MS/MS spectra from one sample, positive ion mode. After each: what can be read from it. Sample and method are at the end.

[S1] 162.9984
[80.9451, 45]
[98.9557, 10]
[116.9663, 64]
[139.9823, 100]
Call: Reads as inorganic or metal-containing ion. Retention 2.4 min.

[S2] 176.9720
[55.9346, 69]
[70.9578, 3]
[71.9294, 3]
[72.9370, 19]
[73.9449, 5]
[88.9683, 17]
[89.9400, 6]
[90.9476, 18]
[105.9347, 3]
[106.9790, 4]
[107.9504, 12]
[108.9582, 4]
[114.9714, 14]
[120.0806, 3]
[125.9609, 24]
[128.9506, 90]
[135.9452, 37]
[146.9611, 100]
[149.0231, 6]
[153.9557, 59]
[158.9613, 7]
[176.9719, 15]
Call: Reads as inorganic or metal-containing ion. Retention 2.4 min.

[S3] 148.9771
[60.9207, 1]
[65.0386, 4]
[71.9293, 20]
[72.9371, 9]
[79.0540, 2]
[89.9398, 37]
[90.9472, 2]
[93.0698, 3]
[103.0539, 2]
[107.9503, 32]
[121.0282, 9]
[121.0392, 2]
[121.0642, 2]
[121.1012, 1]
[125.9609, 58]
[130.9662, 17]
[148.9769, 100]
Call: Reads as inorganic or metal-containing ion. Retention 2.4 min.

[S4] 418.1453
[56.0498, 4]
[84.0443, 94] <C4H6NO+>
[85.0284, 3]
[102.0549, 100] <C4H8NO2+>
[114.0547, 9] <C5H8NO2+>
[130.0498, 36] <C5H8NO3+>
[148.0603, 85] <C5H10NO4+>
[195.0767, 2]
[241.0811, 7] <C10H13N2O5+>
[243.0968, 2]
[259.0924, 6] <C10H15N2O6+>
[271.0918, 26] <C11H15N2O6+>
[277.1028, 2]
[400.1344, 4]
[418.1426, 7] <C16H24N3O10+ precursor>
Call: Likely formula C16H23N3O10 ([M+H]+, ion C16H24N3O10+). Retention 2.4 min.

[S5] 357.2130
[51.9389, 2]
[70.0651, 100] <C4H8N+>
[81.0955, 3]
[84.0445, 6] <C4H6NO+>
[84.0807, 5] <C5H10N+>
[86.0963, 17] <C5H12N+>
[117.1575, 2]
[124.8656, 2]
[129.1021, 4] <C6H13N2O+>
[130.0498, 15] <C5H8NO3+>
[147.0764, 35] <C5H11N2O3+>
[183.1493, 6] <C10H19N2O+>
[211.1438, 9] <C11H19N2O2+>
[227.1020, 5] <C10H15N2O4+>
[244.1288, 51] <C10H18N3O4+>
[298.0857, 3]
[357.2123, 80] <C16H29N4O5+ precursor>
Call: Tentatively Ile-Pro-Gln, CCC(C)C(N)C(=O)N1CCCC1C(=O)NC(CCC(N)=O)C(=O)O or a related isomer (C16H28N4O5, [M+H]+). Retention 2.4 min.
Ranked candidates for C16H28N4O5 [M+H]+: Leu-Pro-Gln, CC(C)CC(N)C(=O)N1CCCC1C(=O)NC(CCC(N)=O)C(=O)O: 24%; Ile-Pro-Gln, CCC(C)C(N)C(=O)N1CCCC1C(=O)NC(CCC(N)=O)C(=O)O: 15%; not listed: 61%

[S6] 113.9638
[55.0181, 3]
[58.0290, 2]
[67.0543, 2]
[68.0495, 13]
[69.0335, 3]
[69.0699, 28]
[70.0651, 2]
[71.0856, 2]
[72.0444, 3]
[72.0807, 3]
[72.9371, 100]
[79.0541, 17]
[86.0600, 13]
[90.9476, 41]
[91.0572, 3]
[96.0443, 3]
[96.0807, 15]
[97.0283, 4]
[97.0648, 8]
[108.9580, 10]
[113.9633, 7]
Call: Likely iron adduct ion: FeC2H4NO+. Retention 2.4 min.

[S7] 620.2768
[56.0498, 5] <C3H6N+>
[74.0600, 10] <C3H8NO+>
[84.0442, 40] <C4H6NO+>
[86.0964, 49] <C5H12N+>
[102.0550, 31] <C4H8NO2+>
[130.0496, 12] <C5H8NO3+>
[139.8164, 4]
[142.1222, 5] <C8H16NO+>
[148.0603, 15] <C5H10NO4+>
[153.9520, 4]
[197.1286, 19] <C10H17N2O2+>
[231.0970, 9] <C9H15N2O5+>
[241.0810, 10] <C10H13N2O5+>
[259.0918, 14] <C10H15N2O6+>
[350.8186, 4]
[457.1251, 6]
[511.7158, 5]
[546.7985, 5]
[620.2759, 100] <C25H42N5O13+ precursor>
Call: Likely formula C25H41N5O13 ([M+H]+, ion C25H42N5O13+). Class: Polypeptides. A better scan would help confirm this. Retention 2.4 min.
Ranked candidates for C25H41N5O13 [M+H]+: CC(C)CC(N)C(=O)NC(C(=O)NC(CCC(=O)O)C(=O)NC(CCC(=O)O)C(=O)NC(CCC(=O)O)C(=O)O)C(C)O (in silico): 8%; CCC(C)C(N)C(=O)NC(C(=O)NC(CCC(=O)O)C(=O)NC(CCC(=O)O)C(=O)NC(CCC(=O)O)C(=O)O)C(C)O (in silico): 3%; not listed: 89%

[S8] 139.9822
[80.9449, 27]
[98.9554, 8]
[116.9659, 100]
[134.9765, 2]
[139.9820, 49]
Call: Reads as inorganic or metal-containing ion. Retention 2.4 min.

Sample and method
Source: Pseudomonas aeruginosa
Mass spectrometer: Q Exactive
Study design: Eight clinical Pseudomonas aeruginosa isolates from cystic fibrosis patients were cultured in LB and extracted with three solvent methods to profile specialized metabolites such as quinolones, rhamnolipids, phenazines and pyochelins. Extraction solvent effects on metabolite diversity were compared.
Run details: health: cystic fibrosis clinical isolate; extract: ethyl acetate then methanol; material: culture; medium: Lysogeny Broth (LB); strain: isolate VVP10
Dataset: P aeruginosa specialized metabolome
Keywords: cystic fibrosis, pseudomonas
